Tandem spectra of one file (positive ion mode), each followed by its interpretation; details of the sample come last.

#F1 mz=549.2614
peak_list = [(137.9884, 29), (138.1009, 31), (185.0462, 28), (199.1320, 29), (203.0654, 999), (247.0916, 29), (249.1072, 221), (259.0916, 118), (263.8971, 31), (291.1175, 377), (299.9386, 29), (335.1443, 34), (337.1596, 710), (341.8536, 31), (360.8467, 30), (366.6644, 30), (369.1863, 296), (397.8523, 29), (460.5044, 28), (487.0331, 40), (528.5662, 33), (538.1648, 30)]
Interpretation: Candidate ion formulas, none certain: C28H41N2O7S+ 0.10. It comes off at 4.4 min.

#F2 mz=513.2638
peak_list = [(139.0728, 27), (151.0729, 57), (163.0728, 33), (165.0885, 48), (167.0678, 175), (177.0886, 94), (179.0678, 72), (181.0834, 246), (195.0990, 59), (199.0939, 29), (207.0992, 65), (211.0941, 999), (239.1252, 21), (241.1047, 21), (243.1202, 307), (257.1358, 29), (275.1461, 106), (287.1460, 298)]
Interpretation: Candidate ion formulas, none certain: C24H42NaO10+ 0.19. It comes off at 4.4 min.

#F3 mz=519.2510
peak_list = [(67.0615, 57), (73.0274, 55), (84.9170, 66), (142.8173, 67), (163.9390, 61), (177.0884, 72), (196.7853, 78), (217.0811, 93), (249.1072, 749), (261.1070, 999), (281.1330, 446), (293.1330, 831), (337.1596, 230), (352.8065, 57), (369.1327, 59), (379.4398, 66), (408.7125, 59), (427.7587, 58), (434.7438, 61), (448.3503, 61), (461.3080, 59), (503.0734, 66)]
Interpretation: By mass alone: 73.0274 C3H5O2+. Candidate ion formulas, none certain: C27H39N2O6S+ 0.09. It comes off at 4.6 min.

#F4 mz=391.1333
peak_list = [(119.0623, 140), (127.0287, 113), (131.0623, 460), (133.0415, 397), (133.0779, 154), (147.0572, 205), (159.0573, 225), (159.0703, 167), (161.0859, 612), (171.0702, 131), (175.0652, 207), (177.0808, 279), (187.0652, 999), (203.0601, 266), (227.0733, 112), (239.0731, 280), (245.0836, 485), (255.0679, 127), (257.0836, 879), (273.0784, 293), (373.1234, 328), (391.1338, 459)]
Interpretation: Neutral losses: H2O to 373.1234. It comes off at 4.7 min.

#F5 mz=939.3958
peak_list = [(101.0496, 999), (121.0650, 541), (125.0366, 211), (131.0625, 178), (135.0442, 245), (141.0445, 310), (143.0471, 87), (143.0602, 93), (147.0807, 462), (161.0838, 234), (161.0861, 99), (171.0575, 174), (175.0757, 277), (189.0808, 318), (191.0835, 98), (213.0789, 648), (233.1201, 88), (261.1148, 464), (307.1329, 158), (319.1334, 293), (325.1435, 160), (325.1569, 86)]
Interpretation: By mass alone: 143.0602 C9H7N2+, 141.0445 C9H5N2+. It comes off at 5.0 min.

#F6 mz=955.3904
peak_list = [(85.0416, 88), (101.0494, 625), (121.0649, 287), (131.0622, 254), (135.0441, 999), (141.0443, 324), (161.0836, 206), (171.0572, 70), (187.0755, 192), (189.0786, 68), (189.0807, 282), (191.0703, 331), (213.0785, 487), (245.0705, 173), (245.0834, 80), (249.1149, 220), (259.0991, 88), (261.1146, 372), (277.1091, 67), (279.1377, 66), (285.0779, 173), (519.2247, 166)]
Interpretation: By mass alone: 141.0443 C9H5N2+. It comes off at 5.2 min.

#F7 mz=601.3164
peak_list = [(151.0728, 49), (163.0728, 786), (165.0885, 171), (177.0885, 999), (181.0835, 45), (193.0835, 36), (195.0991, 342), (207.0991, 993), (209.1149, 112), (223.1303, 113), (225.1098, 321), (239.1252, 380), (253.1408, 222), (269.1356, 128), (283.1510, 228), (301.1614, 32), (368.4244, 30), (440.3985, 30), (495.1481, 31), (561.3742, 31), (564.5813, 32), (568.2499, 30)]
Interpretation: Candidate ion formulas, none certain: C28H50NaO12+ 0.09. It comes off at 5.3 min.

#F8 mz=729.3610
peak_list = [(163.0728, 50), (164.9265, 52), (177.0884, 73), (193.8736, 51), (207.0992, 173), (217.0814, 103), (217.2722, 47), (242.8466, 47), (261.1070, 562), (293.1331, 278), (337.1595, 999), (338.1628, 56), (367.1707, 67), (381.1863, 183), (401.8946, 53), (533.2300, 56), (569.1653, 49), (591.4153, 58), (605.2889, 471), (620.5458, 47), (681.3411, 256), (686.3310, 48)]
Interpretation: Unassigned. It comes off at 5.9 min.

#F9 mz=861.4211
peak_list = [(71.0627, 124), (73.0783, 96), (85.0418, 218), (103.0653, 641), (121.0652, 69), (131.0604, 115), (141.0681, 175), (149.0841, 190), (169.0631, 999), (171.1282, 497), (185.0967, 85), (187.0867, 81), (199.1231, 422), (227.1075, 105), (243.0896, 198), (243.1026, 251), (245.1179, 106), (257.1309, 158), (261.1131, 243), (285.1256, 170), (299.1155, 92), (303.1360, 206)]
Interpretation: By mass alone: 131.0604 C8H7N2+, 121.0652 C8H9O+. It comes off at 6.0 min.

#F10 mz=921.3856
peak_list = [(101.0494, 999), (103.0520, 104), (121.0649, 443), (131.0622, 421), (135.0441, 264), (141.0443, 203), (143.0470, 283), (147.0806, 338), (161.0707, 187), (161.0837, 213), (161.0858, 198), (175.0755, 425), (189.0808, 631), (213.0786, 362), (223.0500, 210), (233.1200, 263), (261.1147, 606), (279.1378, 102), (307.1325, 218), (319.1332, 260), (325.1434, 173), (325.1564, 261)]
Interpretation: By mass alone: 141.0443 C9H5N2+. It comes off at 6.2 min.

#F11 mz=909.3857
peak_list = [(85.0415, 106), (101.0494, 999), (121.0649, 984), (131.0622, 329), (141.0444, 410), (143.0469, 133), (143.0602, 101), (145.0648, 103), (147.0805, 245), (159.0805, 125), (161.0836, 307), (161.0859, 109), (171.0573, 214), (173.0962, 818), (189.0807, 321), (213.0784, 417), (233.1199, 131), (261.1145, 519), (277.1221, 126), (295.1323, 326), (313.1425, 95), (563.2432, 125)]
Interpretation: By mass alone: 143.0602 C9H7N2+, 141.0444 C9H5N2+. It comes off at 6.3 min.

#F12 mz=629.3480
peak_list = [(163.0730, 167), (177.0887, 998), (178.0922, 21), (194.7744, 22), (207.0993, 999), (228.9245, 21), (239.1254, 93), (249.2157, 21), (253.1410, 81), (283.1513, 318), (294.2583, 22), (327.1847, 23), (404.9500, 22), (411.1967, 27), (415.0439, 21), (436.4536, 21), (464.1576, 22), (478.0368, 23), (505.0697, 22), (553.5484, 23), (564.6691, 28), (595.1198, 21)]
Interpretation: Candidate ion formulas, none certain: C30H54NaO12+ 0.08. It comes off at 6.5 min.

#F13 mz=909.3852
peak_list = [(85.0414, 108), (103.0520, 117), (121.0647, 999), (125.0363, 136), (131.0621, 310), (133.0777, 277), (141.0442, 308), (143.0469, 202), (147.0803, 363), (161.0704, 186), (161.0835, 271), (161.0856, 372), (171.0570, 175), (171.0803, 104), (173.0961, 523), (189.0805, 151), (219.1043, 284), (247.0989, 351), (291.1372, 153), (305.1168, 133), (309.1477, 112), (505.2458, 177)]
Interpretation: By mass alone: 141.0442 C9H5N2+. It comes off at 6.8 min.

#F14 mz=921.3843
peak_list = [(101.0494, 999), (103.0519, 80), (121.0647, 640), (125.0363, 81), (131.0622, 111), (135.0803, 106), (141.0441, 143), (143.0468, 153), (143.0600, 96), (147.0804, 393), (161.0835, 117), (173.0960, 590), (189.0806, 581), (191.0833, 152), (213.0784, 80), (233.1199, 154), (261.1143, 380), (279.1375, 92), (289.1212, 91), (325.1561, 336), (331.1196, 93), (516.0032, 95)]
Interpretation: By mass alone: 143.0600 C9H7N2+, 141.0441 C9H5N2+. It comes off at 7.2 min.

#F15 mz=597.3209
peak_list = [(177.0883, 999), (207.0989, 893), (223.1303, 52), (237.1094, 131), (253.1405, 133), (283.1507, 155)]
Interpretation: Candidate ion formulas, none certain: C29H50NaO11+ 0.19. It comes off at 7.2 min.

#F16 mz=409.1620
peak_list = [(81.0699, 39, "C6H9+"), (87.0686, 30), (107.0491, 44, "C7H7O+"), (133.0414, 34), (163.0726, 334, "C8H12NaO2+"), (165.0883, 116, "C8H14NaO2+"), (177.0883, 485), (195.0985, 31, "C9H16NaO3+"), (198.8545, 30), (199.1075, 46), (207.0989, 38), (247.1299, 37, "C13H20NaO3+"), (275.1639, 31, "C17H23O3+"), (291.1198, 40, "C14H20NaO5+"), (301.2639, 32), (345.1945, 225), (347.2700, 32), (349.1613, 33), (349.1980, 30), (357.8533, 31), (373.1985, 160), (409.1619, 999, "C22H26NaO6+ precursor")]
Interpretation: Best ion formula, uncertain: C22H26NaO6+. Estimated probability 0.65. It comes off at 7.3 min.

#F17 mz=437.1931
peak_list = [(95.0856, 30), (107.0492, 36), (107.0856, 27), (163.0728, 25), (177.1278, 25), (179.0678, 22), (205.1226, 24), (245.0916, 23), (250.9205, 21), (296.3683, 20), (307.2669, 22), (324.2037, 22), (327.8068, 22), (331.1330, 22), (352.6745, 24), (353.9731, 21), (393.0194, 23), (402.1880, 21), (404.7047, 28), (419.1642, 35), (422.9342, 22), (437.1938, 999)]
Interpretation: C24H30NaO6+; most likely C24H30O6 as [M+Na]+. No structure assigned. It comes off at 8.2 min.

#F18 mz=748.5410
peak_list = [(57.0702, 114, "C4H9+"), (59.0495, 999, "C3H7O+"), (87.0440, 55, "C4H7O2+"), (87.0803, 46, "C5H11O+"), (89.0596, 418, "C4H9O2+"), (101.0960, 103, "C6H13O+"), (103.0752, 324, "C5H11O2+"), (115.1116, 151, "C7H15O+"), (131.1064, 32), (133.0857, 132, "C6H13O3+"), (147.1013, 37), (159.1378, 151, "C9H19O2+"), (177.0880, 35), (207.0987, 107), (276.7296, 32), (311.7476, 31), (388.7795, 33), (435.8915, 33), (447.3459, 45), (525.2550, 36), (571.8997, 32), (574.5267, 31)]
Interpretation: Best ion formula, uncertain: C36H78NO14+. This spectrum alone may not be enough to confirm it. Estimated probability 0.54. It comes off at 8.2 min.
Candidates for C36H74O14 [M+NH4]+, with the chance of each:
CCCCCCCCCCOCCOCCOCCOCCOCCOCCOCCOCCOCCOCCOCCOCCOCCO (27%)
other (73%)

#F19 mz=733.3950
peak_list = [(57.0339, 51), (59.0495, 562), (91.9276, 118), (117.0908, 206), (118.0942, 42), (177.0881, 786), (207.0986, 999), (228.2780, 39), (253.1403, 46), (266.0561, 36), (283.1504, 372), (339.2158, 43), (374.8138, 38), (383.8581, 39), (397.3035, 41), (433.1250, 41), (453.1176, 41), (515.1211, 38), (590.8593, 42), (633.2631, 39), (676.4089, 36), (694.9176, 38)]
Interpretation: By mass alone: 59.0495 C3H7O+, 57.0339 C3H5O+. It comes off at 8.5 min.

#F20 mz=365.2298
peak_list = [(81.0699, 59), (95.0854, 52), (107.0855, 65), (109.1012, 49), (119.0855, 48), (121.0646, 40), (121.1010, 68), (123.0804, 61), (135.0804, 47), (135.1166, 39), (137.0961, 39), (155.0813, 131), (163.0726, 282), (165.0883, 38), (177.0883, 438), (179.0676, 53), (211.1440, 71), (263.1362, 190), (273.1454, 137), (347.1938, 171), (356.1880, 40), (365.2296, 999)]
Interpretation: By mass alone: 135.1166 C10H15+, 121.1010 C9H13+, 119.0855 C9H11+, 109.1012 C8H13+, 107.0855 C8H11+, 95.0854 C7H11+, 81.0699 C6H9+. It comes off at 8.6 min.

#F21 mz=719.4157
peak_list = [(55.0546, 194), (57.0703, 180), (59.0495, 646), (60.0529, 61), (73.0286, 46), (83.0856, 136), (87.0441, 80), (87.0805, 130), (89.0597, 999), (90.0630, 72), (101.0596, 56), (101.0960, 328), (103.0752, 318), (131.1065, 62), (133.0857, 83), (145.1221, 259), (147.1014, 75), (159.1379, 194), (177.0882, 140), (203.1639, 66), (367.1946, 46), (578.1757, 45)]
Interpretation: By mass alone: 89.0597 C4H9O2+, 87.0441 C4H7O2+, 83.0856 C6H11+, 59.0495 C3H7O+, 57.0703 C4H9+, 55.0546 C4H7+. Possible markers: 89.0597 (polyethylene glycol unit). Candidate ion formulas, none certain: C43H59O9+ 0.13; C34H64NaO14+ 0.09. It comes off at 8.7 min.

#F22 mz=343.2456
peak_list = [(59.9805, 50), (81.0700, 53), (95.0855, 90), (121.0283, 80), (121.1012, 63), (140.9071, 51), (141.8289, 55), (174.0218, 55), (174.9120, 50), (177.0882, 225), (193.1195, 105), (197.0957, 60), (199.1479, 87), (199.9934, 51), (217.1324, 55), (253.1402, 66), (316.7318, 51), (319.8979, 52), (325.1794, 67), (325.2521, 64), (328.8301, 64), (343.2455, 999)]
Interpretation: By mass alone: 121.1012 C9H13+, 95.0855 C7H11+, 81.0700 C6H9+. It comes off at 8.7 min.

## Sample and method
Organism or sample type: Methanobacterium
MS platform: Q-Exactive
Genotype: wild type
Treatment: 15N labelling
Method: Q-Exactive, MS2 high resolution
Project: Methanobacter - Natural Product screen
